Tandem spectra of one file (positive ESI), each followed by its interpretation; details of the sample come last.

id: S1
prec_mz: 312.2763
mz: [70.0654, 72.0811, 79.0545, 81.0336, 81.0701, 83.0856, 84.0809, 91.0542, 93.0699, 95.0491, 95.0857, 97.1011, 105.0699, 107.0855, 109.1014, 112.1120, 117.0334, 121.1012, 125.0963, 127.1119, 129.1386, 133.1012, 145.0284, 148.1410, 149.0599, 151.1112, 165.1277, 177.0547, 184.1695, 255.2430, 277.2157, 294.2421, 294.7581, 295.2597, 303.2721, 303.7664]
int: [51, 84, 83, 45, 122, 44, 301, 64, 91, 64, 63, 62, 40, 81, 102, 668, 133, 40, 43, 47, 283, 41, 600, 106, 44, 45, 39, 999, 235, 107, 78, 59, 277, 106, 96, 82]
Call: Low-mass fragments fit 129.1386 C7H17N2+, 112.1120 C7H14N+, 109.1014 C8H13+, 107.0855 C8H11+, 97.1011 C7H13+, 95.0857 C7H11+, 95.0491 C6H7O+, 93.0699 C7H9+, 91.0542 C7H7+, 84.0809 C5H10N+, 81.0701 C6H9+, 79.0545 C6H7+, 72.0811 C4H10N+, 70.0654 C4H8N+. Eluted at 8.8 min.

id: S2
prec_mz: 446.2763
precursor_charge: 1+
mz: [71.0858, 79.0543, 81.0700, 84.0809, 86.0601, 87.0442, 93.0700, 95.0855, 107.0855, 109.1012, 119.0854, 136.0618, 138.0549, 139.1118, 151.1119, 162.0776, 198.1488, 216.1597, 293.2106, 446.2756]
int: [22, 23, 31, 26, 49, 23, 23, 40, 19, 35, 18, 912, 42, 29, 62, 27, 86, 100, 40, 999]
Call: Low-mass fragments fit 151.1119 C10H15O+, 136.0618 C5H6N5+, 86.0601 C4H8NO+. Ranked ion formulas (unconfirmed): C23H36N5O4+, score 0.14. Eluted at 8.8 min.

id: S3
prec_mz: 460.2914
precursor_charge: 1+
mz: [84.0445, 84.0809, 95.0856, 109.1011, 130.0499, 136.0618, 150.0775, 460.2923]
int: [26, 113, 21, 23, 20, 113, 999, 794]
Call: Low-mass fragments fit 150.0775 C6H8N5+, 136.0618 C5H6N5+, 84.0809 C5H10N+. Ranked ion formulas (unconfirmed): C24H38N5O4+, score 0.23. Eluted at 8.8 min.

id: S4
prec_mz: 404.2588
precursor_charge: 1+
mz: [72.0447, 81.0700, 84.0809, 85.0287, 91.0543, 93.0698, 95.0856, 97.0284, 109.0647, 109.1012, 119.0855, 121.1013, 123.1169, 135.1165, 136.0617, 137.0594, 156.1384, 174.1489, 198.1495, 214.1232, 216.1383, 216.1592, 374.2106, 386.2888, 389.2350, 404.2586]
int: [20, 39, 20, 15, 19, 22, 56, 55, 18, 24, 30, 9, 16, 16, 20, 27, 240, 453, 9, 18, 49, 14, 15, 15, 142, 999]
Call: Ranked ion formulas (unconfirmed): C27H34NO2+, score 0.71. Under C27H34NO2+: peaks explained: 216.1383 C14H18NO+, 214.1232 C14H16NO+, 174.1489 C9H20NO2+, 156.1384 C9H18NO+, 137.0594 C8H9O2+, 119.0855 C9H11+, 109.1012 C8H13+, 109.0647 C7H9O+, 97.0284 C5H5O2+, 95.0856 C7H11+, 93.0698 C7H9+, 91.0543 C7H7+, 84.0809 C5H10N+, 81.0700 C6H9+, 72.0447 C3H6NO+. Eluted at 8.9 min.

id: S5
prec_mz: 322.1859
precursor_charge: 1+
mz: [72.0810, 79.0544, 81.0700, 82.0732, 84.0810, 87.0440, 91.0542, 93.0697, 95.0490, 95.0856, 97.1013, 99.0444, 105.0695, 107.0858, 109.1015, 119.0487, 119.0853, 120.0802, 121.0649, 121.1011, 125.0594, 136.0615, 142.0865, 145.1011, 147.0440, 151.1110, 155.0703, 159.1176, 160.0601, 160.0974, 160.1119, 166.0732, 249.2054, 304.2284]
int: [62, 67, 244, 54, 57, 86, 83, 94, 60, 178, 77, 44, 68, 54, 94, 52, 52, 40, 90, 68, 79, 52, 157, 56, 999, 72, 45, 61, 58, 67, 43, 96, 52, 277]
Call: Best ion formula, uncertain: C14H28NO7+. The call may need more than this one scan. Estimated probability 0.67. Eluted at 9.0 min.
Assigned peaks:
  79.0544 = C6H7+
  81.0700 = C6H9+
  87.0440 = C4H7O2+
  91.0542 = C7H7+
  93.0697 = C7H9+
  95.0490 = C6H7O+
  95.0856 = C7H11+
  97.1013 = C7H13+
  99.0444 = C5H7O2+
  105.0695 = C8H9+
  107.0858 = C8H11+
  109.1015 = C8H13+
  119.0487 = C8H7O+
  119.0853 = C9H11+
  121.0649 = C8H9O+
  121.1011 = C9H13+
  125.0594 = C7H9O2+
  145.1011 = C11H13+
  147.0440 = C9H7O2+
  151.1110 = C10H15O+
  155.0703 = C8H11O3+
  159.1176 = C12H15+
  160.0601 = C6H10NO4+
  160.0974 = C7H14NO3+
  160.1119 = C11H14N+

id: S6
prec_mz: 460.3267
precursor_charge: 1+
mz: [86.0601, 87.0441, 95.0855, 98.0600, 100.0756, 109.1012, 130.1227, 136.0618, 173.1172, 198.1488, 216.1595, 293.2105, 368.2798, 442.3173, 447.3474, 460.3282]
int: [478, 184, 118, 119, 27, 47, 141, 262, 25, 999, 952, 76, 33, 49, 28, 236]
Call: Best ion formula, uncertain: C24H46NO7+. Estimated probability 0.89. Eluted at 9.0 min.
Assigned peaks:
  86.0601 = C4H8NO+
  87.0441 = C4H7O2+
  95.0855 = C7H11+
  98.0600 = C5H8NO+
  109.1012 = C8H13+
  130.1227 = C7H16NO+
  198.1488 = C11H20NO2+
  216.1595 = C11H22NO3+
  442.3173 = C24H44NO6+ loss of H2O
  460.3282 = C24H46NO7+ precursor

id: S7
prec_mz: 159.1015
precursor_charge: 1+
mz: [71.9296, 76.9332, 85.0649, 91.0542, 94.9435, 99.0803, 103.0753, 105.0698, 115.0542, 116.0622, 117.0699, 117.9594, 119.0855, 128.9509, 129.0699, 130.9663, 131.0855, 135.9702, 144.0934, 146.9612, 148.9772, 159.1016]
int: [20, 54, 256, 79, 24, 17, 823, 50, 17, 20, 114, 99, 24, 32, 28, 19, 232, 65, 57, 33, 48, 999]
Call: Likely formula C8H14O3 ([M+H]+, ion C8H15O3+). Estimated probability 0.72. Eluted at 9.2 min.
Assigned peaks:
  85.0649 = C5H9O+ loss of C3H6O2
  91.0542 = C7H7+ loss of CH8O3
  103.0753 = C5H11O2+ loss of C3H4O
  105.0698 = C8H9+ loss of 3 H2O
  159.1016 = C8H15O3+ precursor
Possible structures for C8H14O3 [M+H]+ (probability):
  oxolan-2-ylmethyl propanoate, CCC(=O)OCC1CCCO1: 34%
  3-oxopropyl 3-methylbutanoate, CC(C)CC(=O)OCCC=O: 21%
  none of these: 45%

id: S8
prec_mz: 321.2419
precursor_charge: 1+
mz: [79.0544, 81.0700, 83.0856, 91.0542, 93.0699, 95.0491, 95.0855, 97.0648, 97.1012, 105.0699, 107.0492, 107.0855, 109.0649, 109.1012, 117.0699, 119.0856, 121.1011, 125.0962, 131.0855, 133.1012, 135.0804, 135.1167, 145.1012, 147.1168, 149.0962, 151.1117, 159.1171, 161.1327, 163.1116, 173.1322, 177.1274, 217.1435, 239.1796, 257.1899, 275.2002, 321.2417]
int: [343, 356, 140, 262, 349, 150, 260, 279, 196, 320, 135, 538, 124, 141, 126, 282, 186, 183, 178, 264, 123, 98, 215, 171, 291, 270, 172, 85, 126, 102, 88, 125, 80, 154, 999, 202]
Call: Tentatively the lipid FA 18:4;O ethyl ester (C20H32O3, [M+H]+). Estimated probability 0.69. Eluted at 9.4 min.
Assigned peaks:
  79.0544 = C6H7+
  81.0700 = C6H9+
  83.0856 = C6H11+
  91.0542 = C7H7+
  93.0699 = C7H9+
  95.0491 = C6H7O+
  95.0855 = C7H11+
  97.0648 = C6H9O+
  97.1012 = C7H13+
  105.0699 = C8H9+
  107.0492 = C7H7O+
  107.0855 = C8H11+
  109.0649 = C7H9O+
  109.1012 = C8H13+
  117.0699 = C9H9+
  119.0856 = C9H11+
  121.1011 = C9H13+
  125.0962 = C8H13O+
  131.0855 = C10H11+
  133.1012 = C10H13+
  135.0804 = C9H11O+
  135.1167 = C10H15+
  145.1012 = C11H13+
  147.1168 = C11H15+
  149.0962 = C10H13O+
  151.1117 = C10H15O+
  159.1171 = C12H15+
  161.1327 = C12H17+
  163.1116 = C11H15O+
  173.1322 = C13H17+
  177.1274 = C12H17O+
  239.1796 = C18H23+ loss of C2H10O3
  257.1899 = C18H25O+ loss of C2H8O2
  275.2002 = C18H27O2+ loss of C2H6O
  321.2417 = C20H33O3+ precursor

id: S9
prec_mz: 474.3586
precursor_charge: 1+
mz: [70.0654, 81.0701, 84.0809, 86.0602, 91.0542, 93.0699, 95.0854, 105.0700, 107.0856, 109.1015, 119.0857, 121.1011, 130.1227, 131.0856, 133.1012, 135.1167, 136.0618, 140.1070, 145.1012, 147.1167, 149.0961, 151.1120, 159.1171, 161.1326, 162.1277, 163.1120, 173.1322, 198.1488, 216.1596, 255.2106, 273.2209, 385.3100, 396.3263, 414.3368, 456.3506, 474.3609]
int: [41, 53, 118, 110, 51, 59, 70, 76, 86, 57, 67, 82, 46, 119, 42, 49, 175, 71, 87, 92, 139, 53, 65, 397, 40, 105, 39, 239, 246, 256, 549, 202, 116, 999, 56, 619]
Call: Losses from the precursor: C2H4O2 to 414.3368. Ranked ion formulas (unconfirmed): C29H48NO4+, score 0.89. Under C29H48NO4+: fragments: 414.3368 C27H44NO2+, 396.3263 C27H42NO+, 385.3100 C26H41O2+, 273.2209 C19H29O+, 255.2106 C19H27+, 216.1596 C11H22NO3+, 198.1488 C11H20NO2+, 163.1120 C11H15O+, 161.1326 C12H17+, 159.1171 C12H15+, 151.1120 C10H15O+, 149.0961 C10H13O+, 147.1167 C11H15+, 145.1012 C11H13+, 140.1070 C8H14NO+, 135.1167 C10H15+, 133.1012 C10H13+, 131.0856 C10H11+, 130.1227 C7H16NO+, 121.1011 C9H13+, 119.0857 C9H11+, 109.1015 C8H13+, 107.0856 C8H11+, 105.0700 C8H9+, 95.0854 C7H11+, 93.0699 C7H9+, 91.0542 C7H7+, 86.0602 C4H8NO+, 84.0809 C5H10N+, 81.0701 C6H9+, 70.0654 C4H8N+. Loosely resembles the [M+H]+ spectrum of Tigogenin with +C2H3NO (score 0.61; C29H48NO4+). Eluted at 9.4 min.

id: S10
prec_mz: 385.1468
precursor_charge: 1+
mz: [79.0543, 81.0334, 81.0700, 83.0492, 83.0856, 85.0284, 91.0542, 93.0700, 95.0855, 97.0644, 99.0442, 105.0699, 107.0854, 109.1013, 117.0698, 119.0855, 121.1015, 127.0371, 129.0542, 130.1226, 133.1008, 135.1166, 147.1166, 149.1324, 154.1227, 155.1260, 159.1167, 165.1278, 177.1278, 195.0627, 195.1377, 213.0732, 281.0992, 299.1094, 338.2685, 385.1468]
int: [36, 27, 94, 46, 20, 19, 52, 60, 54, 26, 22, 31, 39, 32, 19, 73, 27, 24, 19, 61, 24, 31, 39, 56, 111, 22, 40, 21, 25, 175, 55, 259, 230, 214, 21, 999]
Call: Best ion formula, uncertain: C16H26NaO9+. A better scan would help confirm this. Estimated probability 0.78. Eluted at 9.4 min.
Assigned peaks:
  79.0543 = C6H7+
  81.0334 = C5H5O+
  81.0700 = C6H9+
  83.0492 = C5H7O+
  83.0856 = C6H11+
  85.0284 = C4H5O2+
  91.0542 = C7H7+
  93.0700 = C7H9+
  95.0855 = C7H11+
  97.0644 = C6H9O+
  99.0442 = C5H7O2+
  105.0699 = C8H9+
  107.0854 = C8H11+
  109.1013 = C8H13+
  117.0698 = C9H9+
  119.0855 = C9H11+
  121.1015 = C9H13+
  127.0371 = C4H8NaO3+
  129.0542 = C6H9O3+
  133.1008 = C10H13+
  135.1166 = C10H15+
  147.1166 = C11H15+
  149.1324 = C11H17+
  159.1167 = C12H15+
  165.1278 = C11H17O+
  177.1278 = C12H17O+
  195.0627 = C8H12NaO4+
  195.1377 = C12H19O2+
  213.0732 = C8H14NaO5+
  281.0992 = C12H18NaO6+
  299.1094 = C12H20NaO7+ loss of C4H6O2
  385.1468 = C16H26NaO9+ precursor

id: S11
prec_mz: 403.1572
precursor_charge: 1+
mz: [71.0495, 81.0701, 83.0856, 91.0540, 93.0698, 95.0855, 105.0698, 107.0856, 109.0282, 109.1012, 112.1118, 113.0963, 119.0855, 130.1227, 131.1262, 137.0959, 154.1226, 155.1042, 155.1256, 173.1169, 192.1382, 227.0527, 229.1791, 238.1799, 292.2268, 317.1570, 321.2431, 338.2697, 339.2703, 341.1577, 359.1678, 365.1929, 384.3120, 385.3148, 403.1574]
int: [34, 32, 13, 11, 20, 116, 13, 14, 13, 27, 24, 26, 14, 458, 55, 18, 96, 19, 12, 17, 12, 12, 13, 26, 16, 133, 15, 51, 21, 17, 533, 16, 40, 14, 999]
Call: Likely formula C16H28O10 ([M+Na]+, ion C16H28NaO10+). Estimated probability 0.78. Eluted at 9.5 min.
Assigned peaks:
  71.0495 = C4H7O+
  81.0701 = C6H9+
  95.0855 = C7H11+
  109.1012 = C8H13+
  113.0963 = C7H13O+
  317.1570 = C13H26NaO7+ loss of C3H2O3
  359.1678 = C15H28NaO8+ loss of CO2
  403.1574 = C16H28NaO10+ precursor

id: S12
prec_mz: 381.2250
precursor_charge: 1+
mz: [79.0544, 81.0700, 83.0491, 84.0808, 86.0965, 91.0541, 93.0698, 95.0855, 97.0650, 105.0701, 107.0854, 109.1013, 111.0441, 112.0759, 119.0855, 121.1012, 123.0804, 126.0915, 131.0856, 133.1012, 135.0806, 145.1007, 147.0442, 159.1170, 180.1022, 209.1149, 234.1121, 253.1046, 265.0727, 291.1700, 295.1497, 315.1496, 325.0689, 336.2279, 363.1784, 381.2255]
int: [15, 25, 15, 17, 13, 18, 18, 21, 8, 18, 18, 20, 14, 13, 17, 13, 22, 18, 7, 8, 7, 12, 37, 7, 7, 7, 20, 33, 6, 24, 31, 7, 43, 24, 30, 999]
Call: Low-mass fragments fit 159.1170 C12H15+, 145.1007 C11H13+, 135.0806 C9H11O+, 133.1012 C10H13+, 131.0856 C10H11+, 126.0915 C7H12NO+, 123.0804 C8H11O+, 121.1012 C9H13+, 119.0855 C9H11+, 112.0759 C6H10NO+, 111.0441 C6H7O2+, 109.1013 C8H13+, 107.0854 C8H11+, 105.0701 C8H9+, 97.0650 C6H9O+, 95.0855 C7H11+, 93.0698 C7H9+, 91.0541 C7H7+, 86.0965 C5H12N+, 84.0808 C5H10N+, 83.0491 C5H7O+, 81.0700 C6H9+, 79.0544 C6H7+. Eluted at 9.6 min.

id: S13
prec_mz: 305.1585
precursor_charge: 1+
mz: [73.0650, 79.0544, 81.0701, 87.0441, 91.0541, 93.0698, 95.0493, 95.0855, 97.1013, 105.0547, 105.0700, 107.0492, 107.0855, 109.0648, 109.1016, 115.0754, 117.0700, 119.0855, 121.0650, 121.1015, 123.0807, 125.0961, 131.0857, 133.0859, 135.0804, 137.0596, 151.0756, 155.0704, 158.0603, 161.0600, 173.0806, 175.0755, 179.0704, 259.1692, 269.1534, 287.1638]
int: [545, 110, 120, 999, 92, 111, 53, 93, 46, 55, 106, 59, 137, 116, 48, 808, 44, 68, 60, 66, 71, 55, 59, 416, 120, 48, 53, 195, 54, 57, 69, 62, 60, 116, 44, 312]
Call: Likely formula C14H24O7 ([M+H]+, ion C14H25O7+). Another ion of the same compound would help confirm this. Estimated probability 0.85. Eluted at 9.9 min.
Assigned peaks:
  73.0650 = C4H9O+
  79.0544 = C6H7+
  81.0701 = C6H9+
  87.0441 = C4H7O2+
  91.0541 = C7H7+
  93.0698 = C7H9+
  95.0493 = C6H7O+
  95.0855 = C7H11+
  97.1013 = C7H13+
  105.0547 = C4H9O3+
  105.0700 = C8H9+
  107.0492 = C7H7O+
  107.0855 = C8H11+
  109.0648 = C7H9O+
  109.1016 = C8H13+
  115.0754 = C6H11O2+
  117.0700 = C9H9+
  119.0855 = C9H11+
  121.0650 = C8H9O+
  121.1015 = C9H13+
  123.0807 = C8H11O+
  125.0961 = C8H13O+
  131.0857 = C10H11+
  133.0859 = C6H13O3+
  135.0804 = C9H11O+
  137.0596 = C8H9O2+
  151.0756 = C9H11O2+
  155.0704 = C8H11O3+
  161.0600 = C10H9O2+
  173.0806 = C8H13O4+
  175.0755 = C11H11O2+

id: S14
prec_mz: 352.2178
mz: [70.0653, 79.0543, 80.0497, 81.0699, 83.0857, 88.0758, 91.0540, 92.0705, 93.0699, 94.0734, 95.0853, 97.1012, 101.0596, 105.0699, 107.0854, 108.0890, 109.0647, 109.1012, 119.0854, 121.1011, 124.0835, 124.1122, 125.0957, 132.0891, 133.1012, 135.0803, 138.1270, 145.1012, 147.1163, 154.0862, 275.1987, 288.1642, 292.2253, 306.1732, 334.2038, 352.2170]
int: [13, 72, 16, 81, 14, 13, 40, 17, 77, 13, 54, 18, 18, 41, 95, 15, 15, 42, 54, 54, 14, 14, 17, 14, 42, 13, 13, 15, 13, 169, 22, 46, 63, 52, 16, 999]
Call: Low-mass fragments fit 147.1163 C11H15+, 145.1012 C11H13+, 135.0803 C9H11O+, 133.1012 C10H13+, 124.1122 C8H14N+, 121.1011 C9H13+, 119.0854 C9H11+, 109.1012 C8H13+, 109.0647 C7H9O+, 107.0854 C8H11+, 105.0699 C8H9+, 101.0596 C5H9O2+, 97.1012 C7H13+, 95.0853 C7H11+, 93.0699 C7H9+, 92.0705 C3H10NO2+, 91.0540 C7H7+, 88.0758 C4H10NO+, 83.0857 C6H11+, 81.0699 C6H9+, 80.0497 C5H6N+, 79.0543 C6H7+, 70.0653 C4H8N+. Eluted at 10.0 min.

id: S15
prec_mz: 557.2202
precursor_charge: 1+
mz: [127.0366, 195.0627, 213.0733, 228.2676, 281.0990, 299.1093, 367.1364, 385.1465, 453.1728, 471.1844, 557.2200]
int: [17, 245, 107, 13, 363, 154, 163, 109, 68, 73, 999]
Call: [M+Na]+ of C24H38O13, probably CC(O)CC(=O)OC(C)CC(=O)OC(C)CC(=O)OC(C)CC(=O)OC(C)CC(=O)OC(C)CC(=O)O. Estimated probability 0.79. Eluted at 10.2 min.
Assigned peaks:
  127.0366 = C4H8NaO3+
  195.0627 = C8H12NaO4+
  213.0733 = C8H14NaO5+
  281.0990 = C12H18NaO6+
  299.1093 = C12H20NaO7+
  367.1364 = C16H24NaO8+
  385.1465 = C16H26NaO9+
  453.1728 = C20H30NaO10+
  557.2200 = C24H38NaO13+ precursor
Possible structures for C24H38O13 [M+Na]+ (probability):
  CC(O)CC(=O)OC(C)CC(=O)OC(C)CC(=O)OC(C)CC(=O)OC(C)CC(=O)OC(C)CC(=O)O: 79%
  none of these: 21%

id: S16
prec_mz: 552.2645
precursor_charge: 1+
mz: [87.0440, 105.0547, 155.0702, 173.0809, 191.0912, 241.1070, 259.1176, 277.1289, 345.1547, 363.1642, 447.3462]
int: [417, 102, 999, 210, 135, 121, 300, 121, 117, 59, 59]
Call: [M+NH4]+ of C24H38O13, probably CC(O)CC(=O)OC(C)CC(=O)OC(C)CC(=O)OC(C)CC(=O)OC(C)CC(=O)OC(C)CC(=O)O. Estimated probability 0.76. Eluted at 10.2 min.
Assigned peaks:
  87.0440 = C4H7O2+
  105.0547 = C4H9O3+
  155.0702 = C8H11O3+
  173.0809 = C8H13O4+
  191.0912 = C8H15O5+
  241.1070 = C12H17O5+
  259.1176 = C12H19O6+
  277.1289 = C12H21O7+
  345.1547 = C16H25O8+
  363.1642 = C16H27O9+
Possible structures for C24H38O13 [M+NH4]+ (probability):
  CC(O)CC(=O)OC(C)CC(=O)OC(C)CC(=O)OC(C)CC(=O)OC(C)CC(=O)OC(C)CC(=O)O: 76%
  none of these: 24%

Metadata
Species: Solanum lycopersicum
Acquired on: Q Exactive
Study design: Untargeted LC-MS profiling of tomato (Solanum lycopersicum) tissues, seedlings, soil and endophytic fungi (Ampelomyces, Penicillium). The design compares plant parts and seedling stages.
Time: 48h
Material: Seedling
Extract: methanol-water (1:1)
Method: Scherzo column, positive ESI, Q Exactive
Dataset: Tomato Endophyte Positive Mode
Accession: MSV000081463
